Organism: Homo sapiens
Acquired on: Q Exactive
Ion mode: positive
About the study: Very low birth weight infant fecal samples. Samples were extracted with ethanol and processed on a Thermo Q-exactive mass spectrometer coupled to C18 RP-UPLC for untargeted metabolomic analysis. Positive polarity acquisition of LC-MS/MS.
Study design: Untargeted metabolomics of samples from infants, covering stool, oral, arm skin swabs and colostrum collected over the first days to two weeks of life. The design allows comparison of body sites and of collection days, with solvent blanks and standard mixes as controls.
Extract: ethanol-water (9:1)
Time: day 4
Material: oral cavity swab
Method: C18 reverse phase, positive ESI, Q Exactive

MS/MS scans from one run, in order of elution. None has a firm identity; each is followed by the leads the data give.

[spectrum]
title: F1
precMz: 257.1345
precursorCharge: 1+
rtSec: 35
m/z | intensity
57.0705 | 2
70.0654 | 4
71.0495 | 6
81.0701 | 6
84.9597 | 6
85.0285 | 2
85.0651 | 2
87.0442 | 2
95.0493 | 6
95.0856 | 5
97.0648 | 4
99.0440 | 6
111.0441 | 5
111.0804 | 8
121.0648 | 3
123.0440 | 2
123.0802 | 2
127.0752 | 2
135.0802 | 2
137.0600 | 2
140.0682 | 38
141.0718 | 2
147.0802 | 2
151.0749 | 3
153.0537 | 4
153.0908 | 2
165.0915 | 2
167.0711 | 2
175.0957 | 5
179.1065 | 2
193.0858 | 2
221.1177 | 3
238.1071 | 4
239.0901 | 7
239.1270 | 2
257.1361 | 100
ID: Fragments with one fitting formula: 95.0856 C7H11+, 87.0442 C4H7O2+, 81.0701 C6H9+, 71.0495 C4H7O+, 57.0705 C4H9+. Formula: undetermined. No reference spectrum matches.

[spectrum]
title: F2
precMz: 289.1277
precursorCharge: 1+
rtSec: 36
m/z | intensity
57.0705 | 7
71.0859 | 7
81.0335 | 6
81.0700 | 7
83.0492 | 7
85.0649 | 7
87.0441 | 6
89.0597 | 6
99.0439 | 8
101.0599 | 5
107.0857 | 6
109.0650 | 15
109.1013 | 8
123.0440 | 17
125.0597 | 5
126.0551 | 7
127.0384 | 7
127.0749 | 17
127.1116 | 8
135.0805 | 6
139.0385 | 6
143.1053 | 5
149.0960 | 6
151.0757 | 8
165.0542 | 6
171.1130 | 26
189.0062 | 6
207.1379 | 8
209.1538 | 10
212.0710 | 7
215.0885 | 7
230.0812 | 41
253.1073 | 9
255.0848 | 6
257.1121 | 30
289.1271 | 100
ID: Mass differences fit 2 H2O to 253.1073, C6H10O5 to 127.0749, C6H12O6 to 109.0650. Fragments with one fitting formula: 109.1013 C8H13+, 107.0857 C8H11+, 89.0597 C4H9O2+, 87.0441 C4H7O2+, 81.0700 C6H9+, 71.0859 C5H11+, 57.0705 C4H9+. Formula: undetermined. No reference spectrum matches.

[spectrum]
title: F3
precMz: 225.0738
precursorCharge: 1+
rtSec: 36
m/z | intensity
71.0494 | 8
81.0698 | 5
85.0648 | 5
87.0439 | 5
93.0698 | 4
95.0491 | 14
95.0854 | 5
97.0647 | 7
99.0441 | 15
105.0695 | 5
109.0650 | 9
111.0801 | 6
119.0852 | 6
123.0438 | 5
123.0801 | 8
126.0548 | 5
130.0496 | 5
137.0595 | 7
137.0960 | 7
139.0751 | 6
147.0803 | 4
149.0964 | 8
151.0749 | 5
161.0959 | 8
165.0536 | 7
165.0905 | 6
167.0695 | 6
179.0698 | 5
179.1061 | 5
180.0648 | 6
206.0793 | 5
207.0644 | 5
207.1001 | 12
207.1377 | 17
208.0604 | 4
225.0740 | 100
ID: C9H14NaO5+; most likely C9H14O5 as [M+Na]+. No structure assigned. Confidence 0.77.
Annotated peaks: 225.0740 = C9H14NaO5+ (precursor); 167.0695 = C9H11O3+; 165.0536 = C9H9O3+; 151.0749 = C9H11O2+; 139.0751 = C8H11O2+; 137.0595 = C8H9O2+; 123.0438 = C7H7O2+; 111.0801 = C7H11O+; 109.0650 = C7H9O+; 105.0695 = C8H9+; 99.0441 = C5H7O2+; 97.0647 = C6H9O+; 95.0854 = C7H11+; 95.0491 = C6H7O+; 93.0698 = C7H9+; 87.0439 = C4H7O2+; 85.0648 = C5H9O+; 81.0698 = C6H9+; 71.0494 = C4H7O+

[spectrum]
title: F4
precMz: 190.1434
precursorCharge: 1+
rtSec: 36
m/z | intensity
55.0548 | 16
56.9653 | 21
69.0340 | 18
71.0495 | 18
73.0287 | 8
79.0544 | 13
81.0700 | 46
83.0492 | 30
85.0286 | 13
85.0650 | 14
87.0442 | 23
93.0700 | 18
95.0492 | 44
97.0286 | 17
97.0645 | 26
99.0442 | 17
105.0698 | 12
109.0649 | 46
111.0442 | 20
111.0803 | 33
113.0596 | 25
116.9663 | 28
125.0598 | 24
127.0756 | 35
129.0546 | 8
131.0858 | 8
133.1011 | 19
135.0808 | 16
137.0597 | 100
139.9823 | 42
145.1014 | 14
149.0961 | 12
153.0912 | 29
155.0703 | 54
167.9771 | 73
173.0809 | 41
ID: C9H20NO3+; most likely C9H16O3 as [M+NH4]+. No structure assigned. Much of the strong signal is not assigned to this ion.

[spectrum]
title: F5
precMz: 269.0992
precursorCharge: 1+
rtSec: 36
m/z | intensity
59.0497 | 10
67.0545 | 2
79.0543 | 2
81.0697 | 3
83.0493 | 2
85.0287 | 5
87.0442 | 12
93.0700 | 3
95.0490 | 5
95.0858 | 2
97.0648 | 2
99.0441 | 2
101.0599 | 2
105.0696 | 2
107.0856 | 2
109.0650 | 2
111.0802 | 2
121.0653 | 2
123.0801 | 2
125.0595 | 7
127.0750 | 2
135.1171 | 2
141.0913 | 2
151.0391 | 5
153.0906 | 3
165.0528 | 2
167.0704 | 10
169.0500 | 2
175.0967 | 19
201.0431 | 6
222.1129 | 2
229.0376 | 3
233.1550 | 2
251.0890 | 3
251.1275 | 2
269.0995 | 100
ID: Ion formula probably C11H18NaO6+. A better scan would help confirm this. Confidence 0.81.
Annotated peaks: 269.0995 = C11H18NaO6+ (precursor); 251.0890 = C11H16NaO5+; 175.0967 = C8H15O4+; 169.0500 = C8H9O4+; 167.0704 = C9H11O3+; 165.0528 = C7H10NaO3+; 153.0906 = C9H13O2+; 151.0391 = C8H7O3+; 141.0913 = C8H13O2+; 127.0750 = C7H11O2+; 125.0595 = C7H9O2+; 121.0653 = C8H9O+; 111.0802 = C7H11O+; 109.0650 = C7H9O+; 107.0856 = C8H11+; 105.0696 = C8H9+; 101.0599 = C5H9O2+; 99.0441 = C5H7O2+; 97.0648 = C6H9O+; 95.0858 = C7H11+; 95.0490 = C6H7O+; 93.0700 = C7H9+; 87.0442 = C4H7O2+; 85.0287 = C4H5O2+; 83.0493 = C5H7O+; 81.0697 = C6H9+; 79.0543 = C6H7+; 67.0545 = C5H7+; 59.0497 = C3H7O+

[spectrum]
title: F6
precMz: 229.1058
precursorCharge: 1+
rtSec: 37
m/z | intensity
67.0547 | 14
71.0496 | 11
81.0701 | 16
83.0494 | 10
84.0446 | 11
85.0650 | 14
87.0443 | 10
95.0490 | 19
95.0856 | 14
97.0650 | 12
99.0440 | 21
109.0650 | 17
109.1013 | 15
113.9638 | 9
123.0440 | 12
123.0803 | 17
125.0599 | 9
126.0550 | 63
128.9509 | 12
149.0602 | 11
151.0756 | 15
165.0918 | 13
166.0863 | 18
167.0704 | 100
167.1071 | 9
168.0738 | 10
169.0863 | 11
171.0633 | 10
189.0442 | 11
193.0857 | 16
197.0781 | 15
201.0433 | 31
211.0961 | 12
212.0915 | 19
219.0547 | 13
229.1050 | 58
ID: Mass differences fit H2O to 211.0961, 2 H2O to 193.0857, C5H8O4 to 97.0650. Fragments with one fitting formula: 109.1013 C8H13+, 95.0856 C7H11+, 87.0443 C4H7O2+, 84.0446 C4H6NO+, 81.0701 C6H9+, 71.0496 C4H7O+, 67.0547 C5H7+. Formula: undetermined. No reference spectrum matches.

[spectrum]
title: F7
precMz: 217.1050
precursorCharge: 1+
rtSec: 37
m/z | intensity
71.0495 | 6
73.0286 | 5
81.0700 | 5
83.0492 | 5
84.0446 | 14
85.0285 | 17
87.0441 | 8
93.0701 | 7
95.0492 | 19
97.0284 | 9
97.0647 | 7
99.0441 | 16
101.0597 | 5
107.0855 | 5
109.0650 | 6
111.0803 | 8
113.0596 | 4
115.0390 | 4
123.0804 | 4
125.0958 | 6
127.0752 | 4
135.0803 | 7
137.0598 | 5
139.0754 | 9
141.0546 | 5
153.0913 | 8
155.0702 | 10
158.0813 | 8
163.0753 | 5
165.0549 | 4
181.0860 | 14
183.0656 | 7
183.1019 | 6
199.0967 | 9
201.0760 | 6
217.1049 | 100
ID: [M+Na]+ of C9H14N4O; best candidate, uncertain: Azimexon, CC(C)(N1CC1C#N)N1CC1C(N)=O. A better scan would help confirm this. Confidence 0.53.
Annotated peaks: 217.1049 = C9H14N4NaO+ (precursor); 201.0760 = C8H10N4NaO+; 199.0967 = C9H12N4Na+; 158.0813 = C8H11N2Na+•; 141.0546 = C8H8NNa+•; 115.0390 = C6H6NNa+•; 111.0803 = C7H11O+; 109.0650 = C7H9O+; 97.0647 = C6H9O+; 95.0492 = C6H7O+; 93.0701 = C7H9+; 84.0446 = C4H6NO+; 83.0492 = C5H7O+; 81.0700 = C6H9+; 71.0495 = C4H7O+
Candidates for C9H14N4O [M+Na]+, with the chance of each: 53% Azimexon, CC(C)(N1CC1C#N)N1CC1C(N)=O; 47% none of these

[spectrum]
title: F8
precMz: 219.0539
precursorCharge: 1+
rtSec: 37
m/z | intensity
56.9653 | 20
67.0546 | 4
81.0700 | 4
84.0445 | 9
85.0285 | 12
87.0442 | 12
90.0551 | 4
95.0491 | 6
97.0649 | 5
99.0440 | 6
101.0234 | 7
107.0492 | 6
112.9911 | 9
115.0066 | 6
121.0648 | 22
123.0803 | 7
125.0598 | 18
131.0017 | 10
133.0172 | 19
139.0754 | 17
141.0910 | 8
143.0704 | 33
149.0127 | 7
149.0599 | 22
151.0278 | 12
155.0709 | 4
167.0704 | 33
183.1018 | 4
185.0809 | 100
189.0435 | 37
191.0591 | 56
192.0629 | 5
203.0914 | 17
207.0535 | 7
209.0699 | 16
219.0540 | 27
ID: Probably not a sample metabolite as such: calcium adduct ion, CaC7H15O5+. A better scan would help confirm this. Confidence 0.95.

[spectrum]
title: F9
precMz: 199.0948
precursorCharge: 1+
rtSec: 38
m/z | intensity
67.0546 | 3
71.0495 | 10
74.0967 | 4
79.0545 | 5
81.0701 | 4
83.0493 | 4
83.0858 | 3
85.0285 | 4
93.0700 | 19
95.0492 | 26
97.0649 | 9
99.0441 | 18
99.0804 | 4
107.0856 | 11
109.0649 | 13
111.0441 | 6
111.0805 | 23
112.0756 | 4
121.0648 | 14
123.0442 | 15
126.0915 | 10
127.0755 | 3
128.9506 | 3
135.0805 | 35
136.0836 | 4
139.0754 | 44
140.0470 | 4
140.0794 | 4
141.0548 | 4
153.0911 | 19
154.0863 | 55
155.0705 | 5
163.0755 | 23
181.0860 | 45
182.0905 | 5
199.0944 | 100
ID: Fragments with one fitting formula: 107.0856 C8H11+, 93.0700 C7H9+, 85.0285 C4H5O2+, 83.0858 C6H11+, 81.0701 C6H9+, 79.0545 C6H7+, 71.0495 C4H7O+. Formula: undetermined. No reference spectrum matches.

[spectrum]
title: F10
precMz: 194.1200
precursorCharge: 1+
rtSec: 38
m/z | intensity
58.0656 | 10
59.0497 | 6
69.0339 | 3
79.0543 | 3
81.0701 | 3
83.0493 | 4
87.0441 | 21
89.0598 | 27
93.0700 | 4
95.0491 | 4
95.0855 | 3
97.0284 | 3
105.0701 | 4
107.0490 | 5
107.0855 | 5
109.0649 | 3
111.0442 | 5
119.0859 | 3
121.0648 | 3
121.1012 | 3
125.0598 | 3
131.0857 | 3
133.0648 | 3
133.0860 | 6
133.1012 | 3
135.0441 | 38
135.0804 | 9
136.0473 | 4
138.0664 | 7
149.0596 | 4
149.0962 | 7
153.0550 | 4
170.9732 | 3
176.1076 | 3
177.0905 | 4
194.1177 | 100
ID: C11H16NO2+; most likely C11H15NO2 as [M+H]+. No structure assigned. Confidence 0.86.
Annotated peaks: 194.1177 = C11H16NO2+ (precursor); 177.0905 = C11H13O2+; 176.1076 = C11H14NO+; 149.0962 = C10H13O+; 149.0596 = C9H9O2+; 138.0664 = C8H10O2+•; 135.0441 = C8H7O2+; 133.0648 = C9H9O+; 131.0857 = C10H11+; 125.0598 = C7H9O2+; 121.0648 = C8H9O+; 119.0859 = C9H11+; 111.0442 = C6H7O2+; 109.0649 = C7H9O+; 107.0855 = C8H11+; 107.0490 = C7H7O+; 105.0701 = C8H9+; 97.0284 = C5H5O2+; 95.0855 = C7H11+; 95.0491 = C6H7O+; 93.0700 = C7H9+; 87.0441 = C4H7O2+; 83.0493 = C5H7O+; 81.0701 = C6H9+; 79.0543 = C6H7+; 69.0339 = C4H5O+; 59.0497 = C3H7O+; 58.0656 = C3H8N+

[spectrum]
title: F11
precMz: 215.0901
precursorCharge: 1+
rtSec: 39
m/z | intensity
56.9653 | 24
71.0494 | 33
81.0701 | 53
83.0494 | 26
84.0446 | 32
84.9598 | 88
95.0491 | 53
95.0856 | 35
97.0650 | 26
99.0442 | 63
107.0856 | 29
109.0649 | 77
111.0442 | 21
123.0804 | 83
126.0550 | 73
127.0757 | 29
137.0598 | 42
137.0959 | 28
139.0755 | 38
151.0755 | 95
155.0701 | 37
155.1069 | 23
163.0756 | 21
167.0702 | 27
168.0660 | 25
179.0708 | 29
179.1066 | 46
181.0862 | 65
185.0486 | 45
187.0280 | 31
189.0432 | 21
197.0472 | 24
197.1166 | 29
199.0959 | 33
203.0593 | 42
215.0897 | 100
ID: C10H15O5+; most likely C10H14O5 as [M+H]+. No structure assigned. A better scan would help confirm this. Confidence 0.75.
Annotated peaks: 215.0897 = C10H15O5+ (precursor); 179.0708 = C10H11O3+; 167.0702 = C9H11O3+; 155.0701 = C8H11O3+; 151.0755 = C9H11O2+; 139.0755 = C8H11O2+; 137.0959 = C9H13O+; 137.0598 = C8H9O2+; 127.0757 = C7H11O2+; 111.0442 = C6H7O2+; 109.0649 = C7H9O+; 107.0856 = C8H11+; 99.0442 = C5H7O2+; 97.0650 = C6H9O+; 95.0856 = C7H11+; 95.0491 = C6H7O+; 83.0494 = C5H7O+; 81.0701 = C6H9+; 71.0494 = C4H7O+

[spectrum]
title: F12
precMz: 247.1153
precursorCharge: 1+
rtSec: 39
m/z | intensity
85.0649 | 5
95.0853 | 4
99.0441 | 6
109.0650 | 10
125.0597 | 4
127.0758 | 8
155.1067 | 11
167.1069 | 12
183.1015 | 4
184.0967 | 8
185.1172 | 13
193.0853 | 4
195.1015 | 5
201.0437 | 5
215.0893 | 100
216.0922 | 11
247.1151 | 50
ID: Ion formula probably C11H19O6+. This ion alone may not settle the call.

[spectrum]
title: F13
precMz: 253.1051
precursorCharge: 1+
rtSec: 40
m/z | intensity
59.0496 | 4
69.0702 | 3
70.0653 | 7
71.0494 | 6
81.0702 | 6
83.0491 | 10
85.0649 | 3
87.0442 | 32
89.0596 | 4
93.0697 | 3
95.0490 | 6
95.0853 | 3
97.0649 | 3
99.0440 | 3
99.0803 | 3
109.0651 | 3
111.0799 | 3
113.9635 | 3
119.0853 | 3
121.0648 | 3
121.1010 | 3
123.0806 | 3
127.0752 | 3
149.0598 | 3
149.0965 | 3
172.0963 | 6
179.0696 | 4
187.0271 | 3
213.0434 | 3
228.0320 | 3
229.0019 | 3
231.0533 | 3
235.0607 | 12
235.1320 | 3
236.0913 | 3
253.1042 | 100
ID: Fragments with one fitting formula: 119.0853 C9H11+, 95.0853 C7H11+, 93.0697 C7H9+, 89.0596 C4H9O2+, 87.0442 C4H7O2+, 81.0702 C6H9+, 70.0653 C4H8N+, 69.0702 C5H9+, 59.0496 C3H7O+. Often a marker: 70.0653 (proline immonium); isomers are possible. Formula: undetermined. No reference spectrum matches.

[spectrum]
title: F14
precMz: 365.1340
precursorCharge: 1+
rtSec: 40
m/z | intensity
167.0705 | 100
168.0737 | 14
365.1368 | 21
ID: Candidate ion formulas, none certain: C17H21N2O7+ 0.71. Top candidate: [M+H]+ of C17H20N2O7. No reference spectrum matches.

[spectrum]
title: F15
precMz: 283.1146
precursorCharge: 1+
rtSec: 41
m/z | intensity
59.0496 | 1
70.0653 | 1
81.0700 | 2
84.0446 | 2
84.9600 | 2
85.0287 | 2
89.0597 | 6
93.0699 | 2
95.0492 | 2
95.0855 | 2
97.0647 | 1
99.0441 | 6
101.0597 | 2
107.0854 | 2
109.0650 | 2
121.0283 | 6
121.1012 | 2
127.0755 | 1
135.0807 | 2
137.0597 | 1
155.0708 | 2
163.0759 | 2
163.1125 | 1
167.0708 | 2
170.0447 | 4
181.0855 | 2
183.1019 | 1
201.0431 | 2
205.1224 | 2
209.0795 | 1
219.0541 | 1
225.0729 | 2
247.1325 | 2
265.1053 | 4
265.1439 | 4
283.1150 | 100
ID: Mass differences fit H2O to 265.1053. Fragments with one fitting formula: 155.0708 C8H11O3+, 107.0854 C8H11+, 95.0855 C7H11+, 93.0699 C7H9+, 89.0597 C4H9O2+, 85.0287 C4H5O2+, 84.0446 C4H6NO+, 81.0700 C6H9+, 70.0653 C4H8N+, 59.0496 C3H7O+. Often a marker: 89.0597 (polyethylene glycol unit), 84.0446 (glutamate or glutamine fragment), 70.0653 (proline immonium); isomers are possible. Formula: undetermined. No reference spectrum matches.

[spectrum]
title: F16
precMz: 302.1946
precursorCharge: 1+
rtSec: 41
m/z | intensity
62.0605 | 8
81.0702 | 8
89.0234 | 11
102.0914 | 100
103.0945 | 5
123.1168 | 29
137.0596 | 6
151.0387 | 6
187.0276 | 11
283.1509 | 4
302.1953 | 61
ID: [M+H]+ of C15H27NO5; best candidate, uncertain: CC1(C)CC(OC(=O)CCC(=O)O)CC(C)(C)N1CCO. Confidence 0.62.
Annotated peaks: 302.1953 = C15H28NO5+ (precursor); 151.0387 = C8H7O3+; 137.0596 = C8H9O2+; 123.1168 = C9H15+; 102.0914 = C5H12NO+; 89.0234 = C3H5O3+; 81.0702 = C6H9+; 62.0605 = C2H8NO+
Candidates for C15H27NO5 [M+H]+, with the chance of each: 62% CC1(C)CC(OC(=O)CCC(=O)O)CC(C)(C)N1CCO; 5% CC1(C)CC(O)CC(C)(C)N1CCOC(=O)CCC(=O)O; 4% CCON1C(C)(C)CC(OC(=O)CCC(=O)O)CC1(C)C; 3% CC(O)N1C(C)(C)CC(OC(=O)CCC(=O)O)CC1(C)C; 26% none of these
